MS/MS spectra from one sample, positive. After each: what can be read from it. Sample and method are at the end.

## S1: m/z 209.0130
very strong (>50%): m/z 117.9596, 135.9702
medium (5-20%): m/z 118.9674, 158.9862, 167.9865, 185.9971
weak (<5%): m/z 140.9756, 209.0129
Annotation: Reads as inorganic or metal-containing ion. Eluted at 11.9 min.

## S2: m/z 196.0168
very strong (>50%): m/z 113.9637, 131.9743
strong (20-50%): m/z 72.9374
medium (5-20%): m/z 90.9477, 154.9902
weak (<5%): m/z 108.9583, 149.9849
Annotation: Reads as inorganic or metal-containing ion. Eluted at 11.9 min.

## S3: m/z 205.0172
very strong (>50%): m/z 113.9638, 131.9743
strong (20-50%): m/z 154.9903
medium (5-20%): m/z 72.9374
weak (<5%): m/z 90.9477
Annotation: Reads as inorganic or metal-containing ion. Eluted at 11.9 min.

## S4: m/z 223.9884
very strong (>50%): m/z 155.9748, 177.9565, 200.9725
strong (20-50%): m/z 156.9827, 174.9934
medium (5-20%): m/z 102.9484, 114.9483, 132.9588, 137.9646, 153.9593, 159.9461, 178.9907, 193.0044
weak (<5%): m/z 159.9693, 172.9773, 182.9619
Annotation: Reads as inorganic or metal-containing ion. Eluted at 11.8 min.

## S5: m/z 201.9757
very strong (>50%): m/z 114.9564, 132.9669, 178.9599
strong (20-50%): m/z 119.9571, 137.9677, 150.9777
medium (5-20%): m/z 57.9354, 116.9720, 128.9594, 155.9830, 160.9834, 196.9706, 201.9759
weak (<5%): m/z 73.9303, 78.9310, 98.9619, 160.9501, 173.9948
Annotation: Reads as inorganic or metal-containing ion. Eluted at 11.9 min.

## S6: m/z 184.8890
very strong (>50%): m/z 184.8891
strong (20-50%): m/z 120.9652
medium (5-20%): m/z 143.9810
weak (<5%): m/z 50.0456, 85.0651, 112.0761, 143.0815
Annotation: Reads as inorganic or metal-containing ion. Eluted at 11.8 min.

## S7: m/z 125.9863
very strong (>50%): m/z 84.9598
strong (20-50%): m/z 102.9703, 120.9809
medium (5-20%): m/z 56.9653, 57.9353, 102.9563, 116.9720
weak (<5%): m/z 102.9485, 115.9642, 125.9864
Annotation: Reads as inorganic or metal-containing ion. Eluted at 11.9 min.

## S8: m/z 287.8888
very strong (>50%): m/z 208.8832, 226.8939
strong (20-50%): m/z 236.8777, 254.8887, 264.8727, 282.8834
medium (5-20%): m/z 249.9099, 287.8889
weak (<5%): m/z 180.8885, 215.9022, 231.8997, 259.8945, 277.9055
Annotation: Reads as inorganic or metal-containing ion. Eluted at 11.9 min.

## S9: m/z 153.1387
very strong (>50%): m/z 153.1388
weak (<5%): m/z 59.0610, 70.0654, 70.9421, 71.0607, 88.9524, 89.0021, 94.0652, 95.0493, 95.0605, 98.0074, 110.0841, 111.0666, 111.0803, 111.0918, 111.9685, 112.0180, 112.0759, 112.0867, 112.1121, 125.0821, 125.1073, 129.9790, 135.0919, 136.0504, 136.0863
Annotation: Ion formula probably C9H17N2+. Eluted at 11.8 min.

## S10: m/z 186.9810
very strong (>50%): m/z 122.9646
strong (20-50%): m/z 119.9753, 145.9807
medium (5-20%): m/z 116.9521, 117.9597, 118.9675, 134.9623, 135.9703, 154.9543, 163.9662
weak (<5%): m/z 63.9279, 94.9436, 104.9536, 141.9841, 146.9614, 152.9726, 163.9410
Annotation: Reads as inorganic or metal-containing ion. Eluted at 11.9 min.

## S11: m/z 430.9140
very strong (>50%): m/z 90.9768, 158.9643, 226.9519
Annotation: Likely salt cluster ion: C6H6O12Na7+. Eluted at 11.8 min.

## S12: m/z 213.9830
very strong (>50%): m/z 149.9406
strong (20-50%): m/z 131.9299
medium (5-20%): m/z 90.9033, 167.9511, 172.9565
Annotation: Reads as inorganic or metal-containing ion. Eluted at 11.9 min.

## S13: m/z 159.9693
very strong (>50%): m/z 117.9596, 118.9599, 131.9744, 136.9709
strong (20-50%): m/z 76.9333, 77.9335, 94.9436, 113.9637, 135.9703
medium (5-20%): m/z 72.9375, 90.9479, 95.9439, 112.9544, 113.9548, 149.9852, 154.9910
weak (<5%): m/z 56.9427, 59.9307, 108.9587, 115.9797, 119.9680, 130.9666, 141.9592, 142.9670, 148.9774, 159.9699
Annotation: Reads as inorganic or metal-containing ion. Eluted at 11.9 min.

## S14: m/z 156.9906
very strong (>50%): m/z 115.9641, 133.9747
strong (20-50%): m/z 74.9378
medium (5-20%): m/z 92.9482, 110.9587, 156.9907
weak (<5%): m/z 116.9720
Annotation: Reads as inorganic or metal-containing ion. Eluted at 11.9 min.

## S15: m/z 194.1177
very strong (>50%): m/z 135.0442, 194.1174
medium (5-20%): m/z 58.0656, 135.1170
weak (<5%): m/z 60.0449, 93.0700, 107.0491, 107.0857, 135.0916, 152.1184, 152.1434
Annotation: Tentatively (4-carboxyphenyl)methyl-trimethylazanium, C[N+](C)(C)Cc1ccc(C(=O)O)cc1 or a related isomer (C11H16NO2, [M]+). Eluted at 11.8 min.
Ranked candidates for C11H16NO2 [M]+: (4-carboxyphenyl)methyl-trimethylazanium, C[N+](C)(C)Cc1ccc(C(=O)O)cc1 (34%); (3-carboxyphenyl)methyl-trimethylazanium, C[N+](C)(C)Cc1cccc(C(=O)O)c1 (6%); not listed (60%)
Fragment ions: m/z 194.1174 C11H16NO2+ (precursor); m/z 135.1170 C10H15+; m/z 135.0442 C8H7O2+; m/z 107.0491 C7H7O+; m/z 93.0700 C7H9+; m/z 60.0449 C2H6NO+; m/z 58.0656 C3H8N+

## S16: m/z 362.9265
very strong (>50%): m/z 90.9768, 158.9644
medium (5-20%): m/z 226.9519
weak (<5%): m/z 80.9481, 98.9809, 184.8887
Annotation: Likely salt cluster ion: C5H5O10Na6+. Eluted at 11.8 min.

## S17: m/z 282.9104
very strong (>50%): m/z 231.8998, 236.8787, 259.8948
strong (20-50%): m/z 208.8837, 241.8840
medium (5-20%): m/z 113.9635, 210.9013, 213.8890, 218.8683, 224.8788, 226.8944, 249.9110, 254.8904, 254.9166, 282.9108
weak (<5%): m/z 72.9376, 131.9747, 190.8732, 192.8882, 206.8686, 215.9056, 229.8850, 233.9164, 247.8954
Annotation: Reads as inorganic or metal-containing ion. Eluted at 11.9 min.

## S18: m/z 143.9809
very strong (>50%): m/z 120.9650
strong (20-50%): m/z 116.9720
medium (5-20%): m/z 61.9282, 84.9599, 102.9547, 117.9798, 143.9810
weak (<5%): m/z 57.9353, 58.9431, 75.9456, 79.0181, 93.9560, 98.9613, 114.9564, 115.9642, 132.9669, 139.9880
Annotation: Reads as inorganic or metal-containing ion. Eluted at 11.9 min.

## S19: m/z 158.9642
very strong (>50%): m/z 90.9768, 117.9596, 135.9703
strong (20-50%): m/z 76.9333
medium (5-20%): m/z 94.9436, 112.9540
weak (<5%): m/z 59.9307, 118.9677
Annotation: Reads as inorganic or metal-containing ion. Eluted at 11.9 min.

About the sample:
Species named by the depositors: Bacteria
Mass spectrometer: Q Exactive
Sample: treatment: iron added; strain: JB232
Data set: Cheese culture extracts 20190516
Accession: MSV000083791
